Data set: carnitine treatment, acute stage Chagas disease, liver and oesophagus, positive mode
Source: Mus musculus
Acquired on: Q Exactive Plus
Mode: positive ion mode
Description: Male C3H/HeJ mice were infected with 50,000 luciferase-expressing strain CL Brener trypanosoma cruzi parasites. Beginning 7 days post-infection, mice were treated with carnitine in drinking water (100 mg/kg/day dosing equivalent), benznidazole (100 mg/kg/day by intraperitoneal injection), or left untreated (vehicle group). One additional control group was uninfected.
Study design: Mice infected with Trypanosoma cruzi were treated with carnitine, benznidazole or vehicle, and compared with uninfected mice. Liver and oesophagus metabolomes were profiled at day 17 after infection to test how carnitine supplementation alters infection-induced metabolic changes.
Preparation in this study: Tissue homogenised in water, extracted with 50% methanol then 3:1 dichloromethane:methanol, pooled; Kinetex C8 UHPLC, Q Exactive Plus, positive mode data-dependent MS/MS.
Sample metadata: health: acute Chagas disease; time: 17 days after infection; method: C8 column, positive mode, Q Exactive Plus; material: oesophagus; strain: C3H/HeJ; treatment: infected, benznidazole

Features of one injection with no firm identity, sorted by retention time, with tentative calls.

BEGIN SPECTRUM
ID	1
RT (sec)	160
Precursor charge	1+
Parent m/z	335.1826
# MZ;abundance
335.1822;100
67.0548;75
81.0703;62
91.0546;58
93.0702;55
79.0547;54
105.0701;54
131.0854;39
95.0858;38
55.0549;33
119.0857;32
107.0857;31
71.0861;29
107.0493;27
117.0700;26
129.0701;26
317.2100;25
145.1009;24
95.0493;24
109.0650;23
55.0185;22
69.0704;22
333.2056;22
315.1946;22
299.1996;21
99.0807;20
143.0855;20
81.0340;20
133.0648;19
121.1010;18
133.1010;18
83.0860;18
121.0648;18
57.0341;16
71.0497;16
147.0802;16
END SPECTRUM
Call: Ranked ion formulas (unconfirmed): C17H28NaO5+ (96% of fragment height). Small ions: 145.1009 C11H13+, 143.0855 C11H11+, 133.1010 C10H13+, 131.0854 C10H11+, 129.0701 C10H9+, 119.0857 C9H11+, 117.0700 C9H9+, 109.0650 C7H9O+, 107.0857 C8H11+, 107.0493 C7H7O+, 105.0701 C8H9+, 99.0807 C6H11O+, 95.0858 C7H11+, 95.0493 C6H7O+, 93.0702 C7H9+, 91.0546 C7H7+, 83.0860 C6H11+, 81.0703 C6H9+, 81.0340 C5H5O+, 79.0547 C6H7+, 71.0861 C5H11+, 71.0497 C4H7O+, 69.0704 C5H9+, 67.0548 C5H7+, 57.0341 C3H5O+, 55.0549 C4H7+, 55.0185 C3H3O+. Possible markers: 91.0546 (benzyl or tropylium).

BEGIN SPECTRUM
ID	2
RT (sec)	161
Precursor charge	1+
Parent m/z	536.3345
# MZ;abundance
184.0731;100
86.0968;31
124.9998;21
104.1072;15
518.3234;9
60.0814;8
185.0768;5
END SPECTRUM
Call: C26H51NO8P+; most likely C26H50NO8P as [M+H]+. No structure assigned. Likely class: Glycerophospholipids.
Peak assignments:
  518.3234 C26H49NO7P+ (H2O lost)
  184.0731 C5H15NO4P+
  124.9998 C2H6O4P+
  104.1072 C5H14NO+
  86.0968 C5H12N+
  60.0814 C3H10N+

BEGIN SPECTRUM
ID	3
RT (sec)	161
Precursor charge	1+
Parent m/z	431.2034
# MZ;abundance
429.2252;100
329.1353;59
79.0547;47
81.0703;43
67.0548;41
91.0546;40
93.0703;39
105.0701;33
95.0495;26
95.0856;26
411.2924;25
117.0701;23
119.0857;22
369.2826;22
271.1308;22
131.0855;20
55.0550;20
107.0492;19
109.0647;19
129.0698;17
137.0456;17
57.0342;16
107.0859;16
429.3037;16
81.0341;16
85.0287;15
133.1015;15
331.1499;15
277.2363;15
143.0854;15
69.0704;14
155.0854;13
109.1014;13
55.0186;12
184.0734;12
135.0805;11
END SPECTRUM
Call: Tentative composition C22H32NaO7+. This ion alone may not settle the call.
Peak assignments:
  329.1353 C17H22NaO5+ (C5H10O2 lost)
  271.1308 C15H20NaO3+ (C7H12O4 lost)
  184.0734 C9H12O4+•
  155.0854 C12H11+
  143.0854 C11H11+
  137.0456 C4H9O5+
  135.0805 C9H11O+
  133.1015 C10H13+
  131.0855 C10H11+
  129.0698 C10H9+
  119.0857 C9H11+
  117.0701 C9H9+
  109.1014 C8H13+
  109.0647 C7H9O+
  107.0859 C8H11+
  107.0492 C7H7O+
  105.0701 C8H9+
  95.0856 C7H11+
  95.0495 C6H7O+
  93.0703 C7H9+
  91.0546 C7H7+
  85.0287 C4H5O2+
  81.0703 C6H9+
  81.0341 C5H5O+
  79.0547 C6H7+
  69.0704 C5H9+
  67.0548 C5H7+
  57.0342 C3H5O+
  55.0550 C4H7+
  55.0186 C3H3O+

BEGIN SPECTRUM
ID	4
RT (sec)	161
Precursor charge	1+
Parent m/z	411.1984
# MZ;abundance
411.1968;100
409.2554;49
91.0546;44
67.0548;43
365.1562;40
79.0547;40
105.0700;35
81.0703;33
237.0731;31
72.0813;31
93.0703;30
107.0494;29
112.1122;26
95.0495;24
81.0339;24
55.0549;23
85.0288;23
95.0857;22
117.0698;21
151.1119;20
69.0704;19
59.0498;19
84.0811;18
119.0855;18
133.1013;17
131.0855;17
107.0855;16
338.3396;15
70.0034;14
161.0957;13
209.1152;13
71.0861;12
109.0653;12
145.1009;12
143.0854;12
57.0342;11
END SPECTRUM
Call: Small ions: 151.1119 C10H15O+, 145.1009 C11H13+, 143.0854 C11H11+, 133.1013 C10H13+, 131.0855 C10H11+, 119.0855 C9H11+, 117.0698 C9H9+, 112.1122 C7H14N+, 109.0653 C7H9O+, 107.0855 C8H11+, 107.0494 C7H7O+, 105.0700 C8H9+, 95.0857 C7H11+, 95.0495 C6H7O+, 93.0703 C7H9+, 91.0546 C7H7+, 85.0288 C4H5O2+, 84.0811 C5H10N+, 81.0703 C6H9+, 81.0339 C5H5O+, 79.0547 C6H7+, 72.0813 C4H10N+, 71.0861 C5H11+, 69.0704 C5H9+, 67.0548 C5H7+, 59.0498 C3H7O+, 57.0342 C3H5O+, 55.0549 C4H7+. Possible markers: 91.0546 (benzyl or tropylium), 84.0811 (lysine or pipecolate immonium).

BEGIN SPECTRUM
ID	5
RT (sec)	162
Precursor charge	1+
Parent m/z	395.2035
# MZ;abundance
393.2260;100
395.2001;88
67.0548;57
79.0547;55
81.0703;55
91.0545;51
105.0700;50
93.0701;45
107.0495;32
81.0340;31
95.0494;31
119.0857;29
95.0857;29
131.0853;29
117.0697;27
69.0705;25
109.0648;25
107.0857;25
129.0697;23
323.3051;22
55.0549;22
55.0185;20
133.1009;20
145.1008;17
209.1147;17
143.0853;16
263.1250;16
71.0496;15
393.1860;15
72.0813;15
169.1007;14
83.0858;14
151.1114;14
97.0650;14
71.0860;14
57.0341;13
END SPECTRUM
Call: Small ions: 145.1008 C11H13+, 143.0853 C11H11+, 133.1009 C10H13+, 131.0853 C10H11+, 129.0697 C10H9+, 119.0857 C9H11+, 117.0697 C9H9+, 109.0648 C7H9O+, 107.0857 C8H11+, 107.0495 C7H7O+, 105.0700 C8H9+, 97.0650 C6H9O+, 95.0857 C7H11+, 95.0494 C6H7O+, 93.0701 C7H9+, 91.0545 C7H7+, 83.0858 C6H11+, 81.0703 C6H9+, 81.0340 C5H5O+, 79.0547 C6H7+, 72.0813 C4H10N+, 71.0860 C5H11+, 71.0496 C4H7O+, 69.0705 C5H9+, 67.0548 C5H7+, 57.0341 C3H5O+, 55.0549 C4H7+, 55.0185 C3H3O+. Possible markers: 91.0545 (benzyl or tropylium).

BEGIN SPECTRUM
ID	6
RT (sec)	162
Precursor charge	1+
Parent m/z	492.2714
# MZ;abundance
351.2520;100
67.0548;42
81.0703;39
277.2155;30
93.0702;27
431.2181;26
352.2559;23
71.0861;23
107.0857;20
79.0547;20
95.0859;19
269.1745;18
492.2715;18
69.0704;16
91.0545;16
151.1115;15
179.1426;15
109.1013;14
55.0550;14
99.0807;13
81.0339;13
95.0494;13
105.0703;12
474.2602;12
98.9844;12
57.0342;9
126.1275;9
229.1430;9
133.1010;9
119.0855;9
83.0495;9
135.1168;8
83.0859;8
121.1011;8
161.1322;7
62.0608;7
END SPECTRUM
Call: Tentative composition C23H43NO8P+. Likely class: Glycerophospholipids.
Peak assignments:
  492.2715 precursor
  277.2155 C18H29O2+
  269.1745 C15H25O4+
  229.1430 C12H21O4+
  179.1426 C12H19O+
  161.1322 C12H17+
  151.1115 C10H15O+
  135.1168 C10H15+
  133.1010 C10H13+
  126.1275 C8H16N+
  119.0855 C9H11+
  109.1013 C8H13+
  107.0857 C8H11+
  105.0703 C8H9+
  99.0807 C6H11O+
  98.9844 H4O4P+
  95.0859 C7H11+
  95.0494 C6H7O+
  93.0702 C7H9+
  91.0545 C7H7+
  83.0859 C6H11+
  83.0495 C5H7O+
  81.0703 C6H9+
  81.0339 C5H5O+
  79.0547 C6H7+
  71.0861 C5H11+
  69.0704 C5H9+
  67.0548 C5H7+
  62.0608 C2H8NO+
  57.0342 C3H5O+
  55.0550 C4H7+

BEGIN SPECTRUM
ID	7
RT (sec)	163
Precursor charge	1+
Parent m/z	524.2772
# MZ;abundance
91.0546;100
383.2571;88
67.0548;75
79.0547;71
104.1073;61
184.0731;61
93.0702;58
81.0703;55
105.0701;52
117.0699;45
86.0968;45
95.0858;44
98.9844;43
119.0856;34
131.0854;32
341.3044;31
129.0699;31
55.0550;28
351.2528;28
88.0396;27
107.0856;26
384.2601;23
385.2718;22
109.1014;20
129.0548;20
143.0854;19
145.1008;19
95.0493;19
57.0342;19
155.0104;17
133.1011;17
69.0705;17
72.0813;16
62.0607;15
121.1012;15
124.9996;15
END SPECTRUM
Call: Ranked ion formulas (unconfirmed): C27H43NO7P+ (100% of fragment height). Small ions: 145.1008 C11H13+, 143.0854 C11H11+, 133.1011 C10H13+, 131.0854 C10H11+, 129.0699 C10H9+, 129.0548 C6H9O3+, 119.0856 C9H11+, 117.0699 C9H9+, 109.1014 C8H13+, 107.0856 C8H11+, 105.0701 C8H9+, 104.1073 C5H14NO+, 95.0858 C7H11+, 95.0493 C6H7O+, 93.0702 C7H9+, 91.0546 C7H7+, 88.0396 C3H6NO2+, 86.0968 C5H12N+, 81.0703 C6H9+, 79.0547 C6H7+, 72.0813 C4H10N+, 69.0705 C5H9+, 67.0548 C5H7+, 62.0607 C2H8NO+, 57.0342 C3H5O+, 55.0550 C4H7+. Possible markers: 104.1073 (choline), 91.0546 (benzyl or tropylium).

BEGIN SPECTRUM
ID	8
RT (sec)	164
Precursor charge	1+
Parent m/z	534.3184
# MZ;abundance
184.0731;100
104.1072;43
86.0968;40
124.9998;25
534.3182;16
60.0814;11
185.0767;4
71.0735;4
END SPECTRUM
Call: Likely the lipid PC 18:2 (C26H48NO8P, [M+H]+).
Peak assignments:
  534.3182 precursor
  184.0731 C5H15NO4P+
  124.9998 C2H6O4P+
  104.1072 C5H14NO+
  86.0968 C5H12N+
  60.0814 C3H10N+

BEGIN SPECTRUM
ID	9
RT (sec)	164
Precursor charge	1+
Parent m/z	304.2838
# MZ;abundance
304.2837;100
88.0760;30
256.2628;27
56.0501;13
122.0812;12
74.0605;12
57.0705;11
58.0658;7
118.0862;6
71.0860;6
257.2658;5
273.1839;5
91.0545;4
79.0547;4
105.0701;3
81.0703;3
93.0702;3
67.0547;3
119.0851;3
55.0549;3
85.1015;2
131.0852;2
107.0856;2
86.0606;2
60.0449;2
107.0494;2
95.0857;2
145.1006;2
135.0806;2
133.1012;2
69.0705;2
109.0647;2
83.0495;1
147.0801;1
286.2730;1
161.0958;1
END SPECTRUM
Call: [M+H]+ of C17H37NO3; a weak lead is N,N-bis(2-hydroxyethyl)tridecan-1-amine oxide, CCCCCCCCCCCCC[N+]([O-])(CCO)CCO or something close to it.
Chance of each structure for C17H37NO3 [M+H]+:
  N,N-bis(2-hydroxyethyl)tridecan-1-amine oxide, CCCCCCCCCCCCC[N+]([O-])(CCO)CCO (0.59)
  not listed (0.41)
Peak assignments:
  304.2837 precursor
  133.1012 C10H13+ (C7H25NO3 lost)
  122.0812 C4H12NO3+ (C13H26 lost)
  119.0851 C9H11+ (C8H27NO3 lost)
  118.0862 C5H12NO2+ (C12H26O lost)
  109.0647 C7H9O+ (C10H29NO2 lost)
  107.0856 C8H11+ (C9H27NO3 lost)
  105.0701 C8H9+ (C9H29NO3 lost)
  95.0857 C7H11+
  93.0702 C7H9+
  91.0545 C7H7+
  88.0760 C4H10NO+
  86.0606 C4H8NO+
  85.1015 C6H13+
  83.0495 C5H7O+
  81.0703 C6H9+
  79.0547 C6H7+
  74.0605 C3H8NO+
  71.0860 C5H11+
  69.0705 C5H9+
  67.0547 C5H7+
  60.0449 C2H6NO+
  58.0658 C3H8N+
  57.0705 C4H9+
  56.0501 C3H6N+
  55.0549 C4H7+

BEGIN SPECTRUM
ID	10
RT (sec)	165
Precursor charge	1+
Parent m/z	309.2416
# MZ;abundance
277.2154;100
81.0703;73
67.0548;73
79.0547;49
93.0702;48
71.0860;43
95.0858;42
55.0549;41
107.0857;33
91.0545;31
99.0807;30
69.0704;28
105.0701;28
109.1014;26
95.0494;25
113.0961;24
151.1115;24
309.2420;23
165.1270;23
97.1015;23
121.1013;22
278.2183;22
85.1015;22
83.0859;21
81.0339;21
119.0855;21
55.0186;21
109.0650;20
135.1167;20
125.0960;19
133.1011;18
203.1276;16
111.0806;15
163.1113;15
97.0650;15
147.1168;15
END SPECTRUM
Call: The ion is C19H33O3+. Likely class: Fatty Acyls.
Peak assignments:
  309.2420 precursor
  165.1270 C11H17O+ (C8H16O2 lost)
  163.1113 C11H15O+ (C8H18O2 lost)
  151.1115 C10H15O+ (C9H18O2 lost)
  147.1168 C11H15+ (C8H18O3 lost)
  135.1167 C10H15+ (C9H18O3 lost)
  133.1011 C10H13+ (C9H20O3 lost)
  125.0960 C8H13O+ (C11H20O2 lost)
  119.0855 C9H11+ (C10H22O3 lost)
  113.0961 C7H13O+ (C12H20O2 lost)
  111.0806 C7H11O+ (C12H22O2 lost)
  109.1014 C8H13+
  109.0650 C7H9O+
  107.0857 C8H11+
  105.0701 C8H9+
  99.0807 C6H11O+
  97.1015 C7H13+
  97.0650 C6H9O+
  95.0858 C7H11+
  95.0494 C6H7O+
  93.0702 C7H9+
  91.0545 C7H7+
  85.1015 C6H13+
  83.0859 C6H11+
  81.0703 C6H9+
  81.0339 C5H5O+
  79.0547 C6H7+
  71.0860 C5H11+
  69.0704 C5H9+
  67.0548 C5H7+
  55.0549 C4H7+
  55.0186 C3H3O+

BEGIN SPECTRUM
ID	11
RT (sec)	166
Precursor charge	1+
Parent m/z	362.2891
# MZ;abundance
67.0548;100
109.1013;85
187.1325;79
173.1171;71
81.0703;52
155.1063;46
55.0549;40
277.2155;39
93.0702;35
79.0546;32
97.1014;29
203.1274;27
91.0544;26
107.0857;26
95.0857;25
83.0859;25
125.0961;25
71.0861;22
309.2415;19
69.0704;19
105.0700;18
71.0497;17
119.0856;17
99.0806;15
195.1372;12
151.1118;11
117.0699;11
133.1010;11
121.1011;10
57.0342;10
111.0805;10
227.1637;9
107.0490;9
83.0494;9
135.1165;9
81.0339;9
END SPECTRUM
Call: C19H40NO5+; most likely C19H36O5 as [M+NH4]+. No structure assigned. Likely class: Fatty Acyls.
Peak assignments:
  277.2155 C18H29O2+ (CH11NO3 lost)
  203.1274 C10H19O4+ (C9H21NO lost)
  187.1325 C10H19O3+ (C9H21NO2 lost)
  173.1171 C9H17O3+ (C10H23NO2 lost)
  155.1063 C9H15O2+
  151.1118 C10H15O+
  135.1165 C10H15+
  133.1010 C10H13+
  125.0961 C8H13O+
  119.0856 C9H11+
  117.0699 C9H9+
  111.0805 C7H11O+
  109.1013 C8H13+
  107.0857 C8H11+
  107.0490 C7H7O+
  105.0700 C8H9+
  99.0806 C6H11O+
  97.1014 C7H13+
  95.0857 C7H11+
  93.0702 C7H9+
  91.0544 C7H7+
  83.0859 C6H11+
  83.0494 C5H7O+
  81.0703 C6H9+
  81.0339 C5H5O+
  79.0546 C6H7+
  71.0861 C5H11+
  71.0497 C4H7O+
  69.0704 C5H9+
  67.0548 C5H7+
  57.0342 C3H5O+
  55.0549 C4H7+

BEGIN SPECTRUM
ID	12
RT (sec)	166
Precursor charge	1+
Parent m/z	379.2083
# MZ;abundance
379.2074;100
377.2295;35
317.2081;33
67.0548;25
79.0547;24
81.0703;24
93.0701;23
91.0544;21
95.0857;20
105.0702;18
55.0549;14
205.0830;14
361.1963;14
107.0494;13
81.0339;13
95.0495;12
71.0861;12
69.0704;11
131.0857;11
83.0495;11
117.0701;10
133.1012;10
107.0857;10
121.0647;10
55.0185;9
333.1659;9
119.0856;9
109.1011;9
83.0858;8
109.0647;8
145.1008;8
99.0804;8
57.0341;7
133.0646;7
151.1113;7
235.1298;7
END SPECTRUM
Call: Small ions: 145.1008 C11H13+, 133.1012 C10H13+, 131.0857 C10H11+, 119.0856 C9H11+, 117.0701 C9H9+, 109.1011 C8H13+, 107.0857 C8H11+, 107.0494 C7H7O+, 105.0702 C8H9+, 99.0804 C6H11O+, 95.0857 C7H11+, 95.0495 C6H7O+, 93.0701 C7H9+, 91.0544 C7H7+, 83.0858 C6H11+, 83.0495 C5H7O+, 81.0703 C6H9+, 81.0339 C5H5O+, 79.0547 C6H7+, 71.0861 C5H11+, 69.0704 C5H9+, 67.0548 C5H7+, 57.0341 C3H5O+, 55.0549 C4H7+, 55.0185 C3H3O+. Possible markers: 91.0544 (benzyl or tropylium).

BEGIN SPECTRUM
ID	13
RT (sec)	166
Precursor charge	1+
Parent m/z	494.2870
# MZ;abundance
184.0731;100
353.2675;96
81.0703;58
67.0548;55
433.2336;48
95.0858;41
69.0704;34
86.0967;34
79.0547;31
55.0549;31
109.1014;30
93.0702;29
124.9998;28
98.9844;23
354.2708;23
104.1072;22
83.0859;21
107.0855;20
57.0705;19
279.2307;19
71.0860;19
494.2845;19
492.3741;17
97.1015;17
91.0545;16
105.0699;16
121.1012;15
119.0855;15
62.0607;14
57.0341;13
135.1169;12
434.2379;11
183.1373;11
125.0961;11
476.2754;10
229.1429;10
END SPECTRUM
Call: Tentative composition C23H45NO8P+. Likely class: Glycerophospholipids.
Peak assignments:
  494.2845 precursor
  229.1429 C12H21O4+
  184.0731 C5H15NO4P+
  183.1373 C11H19O2+
  135.1169 C10H15+
  125.0961 C8H13O+
  124.9998 C2H6O4P+
  119.0855 C9H11+
  109.1014 C8H13+
  107.0855 C8H11+
  105.0699 C8H9+
  104.1072 C5H14NO+
  98.9844 H4O4P+
  97.1015 C7H13+
  95.0858 C7H11+
  93.0702 C7H9+
  91.0545 C7H7+
  86.0967 C5H12N+
  83.0859 C6H11+
  81.0703 C6H9+
  79.0547 C6H7+
  71.0860 C5H11+
  69.0704 C5H9+
  67.0548 C5H7+
  62.0607 C2H8NO+
  57.0705 C4H9+
  57.0341 C3H5O+
  55.0549 C4H7+

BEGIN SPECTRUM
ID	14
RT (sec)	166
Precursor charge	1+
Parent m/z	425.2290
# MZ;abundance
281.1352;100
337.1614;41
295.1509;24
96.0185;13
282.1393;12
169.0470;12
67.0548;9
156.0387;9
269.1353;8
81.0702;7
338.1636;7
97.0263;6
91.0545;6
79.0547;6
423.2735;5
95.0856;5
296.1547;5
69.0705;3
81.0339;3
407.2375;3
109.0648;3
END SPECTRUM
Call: Small ions: 95.0856 C7H11+, 91.0545 C7H7+, 81.0702 C6H9+, 79.0547 C6H7+, 67.0548 C5H7+.

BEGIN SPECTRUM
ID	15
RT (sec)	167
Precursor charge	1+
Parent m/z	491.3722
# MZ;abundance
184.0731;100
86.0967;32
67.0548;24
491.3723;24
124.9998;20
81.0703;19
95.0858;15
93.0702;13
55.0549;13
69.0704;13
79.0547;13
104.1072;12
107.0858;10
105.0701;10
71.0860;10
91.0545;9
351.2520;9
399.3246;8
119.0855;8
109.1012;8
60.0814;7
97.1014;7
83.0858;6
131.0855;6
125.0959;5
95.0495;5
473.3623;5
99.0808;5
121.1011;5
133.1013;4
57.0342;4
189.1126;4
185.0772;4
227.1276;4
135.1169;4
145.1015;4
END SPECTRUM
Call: Small ions: 131.0855 C10H11+, 119.0855 C9H11+, 109.1012 C8H13+, 107.0858 C8H11+, 105.0701 C8H9+, 104.1072 C5H14NO+, 97.1014 C7H13+, 95.0858 C7H11+, 95.0495 C6H7O+, 93.0702 C7H9+, 91.0545 C7H7+, 86.0967 C5H12N+, 83.0858 C6H11+, 81.0703 C6H9+, 79.0547 C6H7+, 71.0860 C5H11+, 69.0704 C5H9+, 67.0548 C5H7+, 60.0814 C3H10N+, 55.0549 C4H7+.
